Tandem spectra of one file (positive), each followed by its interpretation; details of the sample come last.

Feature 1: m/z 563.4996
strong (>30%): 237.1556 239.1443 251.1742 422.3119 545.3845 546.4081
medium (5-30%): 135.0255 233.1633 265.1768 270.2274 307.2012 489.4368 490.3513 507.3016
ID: Composition C36H67O4+; not identified further. A better scan would help confirm this. Elutes at 1523 s.

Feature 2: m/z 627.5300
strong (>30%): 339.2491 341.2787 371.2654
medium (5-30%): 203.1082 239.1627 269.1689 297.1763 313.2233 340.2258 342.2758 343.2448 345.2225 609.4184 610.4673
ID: Ion formula probably C41H71O4+. A better scan would help confirm this. Some main peaks are unassigned, so the spectrum may be mixed. Elutes at 1553 s.

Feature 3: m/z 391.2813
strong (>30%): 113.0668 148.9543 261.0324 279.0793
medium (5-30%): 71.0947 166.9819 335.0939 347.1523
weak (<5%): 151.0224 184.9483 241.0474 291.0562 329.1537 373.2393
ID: Ion formula probably C24H39O4+. A better scan would help confirm this. Some main peaks are unassigned, so the spectrum may be mixed. Elutes at 1552 s.

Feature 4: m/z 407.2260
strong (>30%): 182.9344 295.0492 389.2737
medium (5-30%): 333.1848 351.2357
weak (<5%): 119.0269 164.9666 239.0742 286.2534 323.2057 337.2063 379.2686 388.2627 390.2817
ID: Ion formula probably C20H39O4S2+. A better scan would help confirm this. Some main peaks are unassigned, so the spectrum may be mixed. Elutes at 1543 s.

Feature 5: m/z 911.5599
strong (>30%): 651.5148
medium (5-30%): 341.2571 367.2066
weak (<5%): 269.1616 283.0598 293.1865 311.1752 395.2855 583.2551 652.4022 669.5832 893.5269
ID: Ion formula probably C49H84O13P+. A better scan would help confirm this. Elutes at 1563 s.

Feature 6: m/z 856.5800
strong (>30%): 184.0195 838.5691 [C50H81NO7P+ (H2O lost)] 839.5933
medium (5-30%): 280.9759 283.0759 [C20H11O2+] 496.3411 [C31H46NO4+] 545.4320 546.3419 577.5134 [C37H69O4+] 597.4039 [C37H58O4P+] 599.5686 671.5421 820.6176 821.5493 [C50H78O7P+ (H2O + NH3 lost)]
ID: Ion formula probably C50H83NO8P+. A better scan would help confirm this. Elutes at 1565 s.

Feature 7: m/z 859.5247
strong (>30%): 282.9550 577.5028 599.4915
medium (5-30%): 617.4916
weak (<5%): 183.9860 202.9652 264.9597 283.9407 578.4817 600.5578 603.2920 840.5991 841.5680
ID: Ion formula probably C43H81NaO13P+. A better scan would help confirm this. Elutes at 1560 s.

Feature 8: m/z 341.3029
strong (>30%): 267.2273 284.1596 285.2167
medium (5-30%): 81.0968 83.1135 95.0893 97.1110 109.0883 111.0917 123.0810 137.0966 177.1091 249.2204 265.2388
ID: Ion formula probably C21H41O3+. A better scan would help confirm this. Some main peaks are unassigned, so the spectrum may be mixed. Elutes at 1589 s.

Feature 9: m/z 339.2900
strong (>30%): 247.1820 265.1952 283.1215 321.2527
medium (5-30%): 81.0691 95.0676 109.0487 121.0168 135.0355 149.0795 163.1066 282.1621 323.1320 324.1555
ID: Ion formula probably C21H39O3+. A better scan would help confirm this. Some main peaks are unassigned, so the spectrum may be mixed. Elutes at 1590 s.

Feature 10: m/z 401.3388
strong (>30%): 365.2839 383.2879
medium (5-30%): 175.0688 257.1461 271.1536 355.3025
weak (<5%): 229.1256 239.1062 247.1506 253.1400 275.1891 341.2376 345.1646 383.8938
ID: Composition C27H45O2+; not identified further. A better scan would help confirm this. Some main peaks are unassigned, so the spectrum may be mixed. Elutes at 1562 s.

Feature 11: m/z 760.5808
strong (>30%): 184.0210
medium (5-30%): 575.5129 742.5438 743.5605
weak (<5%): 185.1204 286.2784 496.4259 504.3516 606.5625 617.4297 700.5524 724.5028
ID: Ion formula probably C42H83NO8P+. Elutes at 1573 s.

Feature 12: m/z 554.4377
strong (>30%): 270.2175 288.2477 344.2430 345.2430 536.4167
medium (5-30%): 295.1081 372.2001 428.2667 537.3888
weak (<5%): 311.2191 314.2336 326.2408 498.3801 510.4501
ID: Ion formula probably C32H60NO6+. A better scan would help confirm this. Elutes at 1557 s.

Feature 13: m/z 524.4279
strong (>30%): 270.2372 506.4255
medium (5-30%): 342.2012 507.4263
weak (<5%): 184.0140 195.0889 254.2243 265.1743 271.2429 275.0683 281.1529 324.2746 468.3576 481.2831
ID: Ion formula probably C31H58NO5+. A better scan would help confirm this. Elutes at 1567 s.

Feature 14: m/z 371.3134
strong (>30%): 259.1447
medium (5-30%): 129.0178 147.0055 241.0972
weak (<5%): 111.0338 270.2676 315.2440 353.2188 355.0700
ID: Composition C22H43O4+; not identified further. A better scan would help confirm this. Some main peaks are unassigned, so the spectrum may be mixed. Elutes at 1584 s.

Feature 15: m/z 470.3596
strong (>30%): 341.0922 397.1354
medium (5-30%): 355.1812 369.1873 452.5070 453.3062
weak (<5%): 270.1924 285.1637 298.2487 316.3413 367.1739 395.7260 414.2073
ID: Composition C30H48NO3+; not identified further. A better scan would help confirm this. Some main peaks are unassigned, so the spectrum may be mixed. Elutes at 1556 s.

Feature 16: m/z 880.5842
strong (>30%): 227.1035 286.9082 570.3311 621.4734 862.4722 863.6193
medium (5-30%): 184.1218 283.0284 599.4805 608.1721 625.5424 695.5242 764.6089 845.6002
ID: Ion formula probably C45H87NO13P+. A better scan would help confirm this. Elutes at 1563 s.

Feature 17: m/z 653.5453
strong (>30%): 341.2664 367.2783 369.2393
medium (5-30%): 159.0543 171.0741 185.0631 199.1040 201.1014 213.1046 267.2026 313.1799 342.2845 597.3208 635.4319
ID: Composition C43H73O4+; not identified further. A better scan would help confirm this. Some main peaks are unassigned, so the spectrum may be mixed. Elutes at 1587 s.

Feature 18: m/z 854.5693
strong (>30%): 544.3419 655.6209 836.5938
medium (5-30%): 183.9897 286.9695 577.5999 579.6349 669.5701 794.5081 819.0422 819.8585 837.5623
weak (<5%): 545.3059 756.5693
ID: Ion formula probably C43H85NO13P+. A better scan would help confirm this. Elutes at 1553 s.

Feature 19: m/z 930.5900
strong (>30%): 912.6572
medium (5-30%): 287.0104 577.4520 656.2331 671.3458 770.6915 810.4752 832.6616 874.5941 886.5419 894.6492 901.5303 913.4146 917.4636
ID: Ion formula probably C49H87NO13P+. What was isolated is the M+2 isotope of that ion. Elutes at 1574 s.

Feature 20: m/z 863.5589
strong (>30%): 603.5409 [C36H76O4P+] 652.5866 845.6158
medium (5-30%): 539.3451 [C30H52O6P+] 565.2714 [C26H46O11P+] 566.3271 581.3884 611.3750 [C33H55O10+] 621.3268 678.6035 803.4143 827.5843 834.5939 846.6824
ID: Ion formula probably C45H84O13P+. Elutes at 1568 s.

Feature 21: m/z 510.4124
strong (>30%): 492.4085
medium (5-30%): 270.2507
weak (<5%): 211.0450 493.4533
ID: Ion formula probably C30H56NO5+. Elutes at 1569 s.

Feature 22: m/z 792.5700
strong (>30%): 607.5781
medium (5-30%): 184.0078 385.2564 [C21H37O6+] 605.5573 [C36H78O4P+ (C6H5NO6 lost)] 606.5784 [C39H76NO3+ (C3H7O7P lost)] 651.5580 774.5455
weak (<5%): 297.1092 310.3259 521.5056 610.4200 621.4993 756.5759 775.5001
ID: Ion formula probably C42H83NO10P+. A better scan would help confirm this. Elutes at 1534 s.

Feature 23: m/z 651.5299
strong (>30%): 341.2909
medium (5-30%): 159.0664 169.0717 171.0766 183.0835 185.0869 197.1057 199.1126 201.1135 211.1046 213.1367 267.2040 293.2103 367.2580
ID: Ion formula probably C43H71O4+. A better scan would help confirm this. Some main peaks are unassigned, so the spectrum may be mixed. Elutes at 1559 s.

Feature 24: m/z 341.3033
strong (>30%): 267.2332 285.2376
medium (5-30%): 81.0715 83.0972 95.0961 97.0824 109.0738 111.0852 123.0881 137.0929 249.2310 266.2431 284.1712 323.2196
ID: Ion formula probably C21H41O3+. Some main peaks are unassigned, so the spectrum may be mixed. Elutes at 1528 s.

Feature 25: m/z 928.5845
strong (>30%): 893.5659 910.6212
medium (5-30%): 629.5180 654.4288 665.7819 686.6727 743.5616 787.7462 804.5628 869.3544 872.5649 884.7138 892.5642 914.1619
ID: Ion formula probably C49H87NO13P+. A better scan would help confirm this. Some main peaks are unassigned, so the spectrum may be mixed. Elutes at 1561 s.

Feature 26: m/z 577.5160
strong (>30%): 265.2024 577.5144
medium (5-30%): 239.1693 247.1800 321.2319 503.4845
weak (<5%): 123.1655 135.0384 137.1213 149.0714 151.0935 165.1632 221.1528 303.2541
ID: Composition C37H69O4+; not identified further. A better scan would help confirm this. Elutes at 1548 s.

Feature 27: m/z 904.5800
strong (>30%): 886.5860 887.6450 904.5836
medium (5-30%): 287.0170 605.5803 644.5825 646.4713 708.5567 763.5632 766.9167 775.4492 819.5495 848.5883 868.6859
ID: Ion formula probably C47H87NO13P+. A better scan would help confirm this. Elutes at 1542 s.

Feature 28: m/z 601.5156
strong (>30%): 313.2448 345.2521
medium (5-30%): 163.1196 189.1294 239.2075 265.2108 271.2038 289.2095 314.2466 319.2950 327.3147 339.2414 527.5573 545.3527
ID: Ion formula probably C39H69O4+. A better scan would help confirm this. Some main peaks are unassigned, so the spectrum may be mixed. Elutes at 1530 s.

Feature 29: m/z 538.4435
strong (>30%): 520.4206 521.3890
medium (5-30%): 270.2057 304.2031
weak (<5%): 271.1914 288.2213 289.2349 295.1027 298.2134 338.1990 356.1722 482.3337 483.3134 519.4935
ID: Ion formula probably C32H60NO5+. A better scan would help confirm this. Elutes at 1550 s.

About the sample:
Sample origin: Homo sapiens
Acquired on: LTQ Orbitrap Velos
Study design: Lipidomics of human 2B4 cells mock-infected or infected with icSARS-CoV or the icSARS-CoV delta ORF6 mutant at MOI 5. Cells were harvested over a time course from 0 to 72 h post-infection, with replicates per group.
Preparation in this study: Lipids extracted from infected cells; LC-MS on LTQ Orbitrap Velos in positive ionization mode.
Run details: strain: 2B4; time: 36 h post-infection; material: cells; method: lipidomics, positive ionization, LTQ Orbitrap Velos; treatment: mock infection; dose: MOI 5
Title: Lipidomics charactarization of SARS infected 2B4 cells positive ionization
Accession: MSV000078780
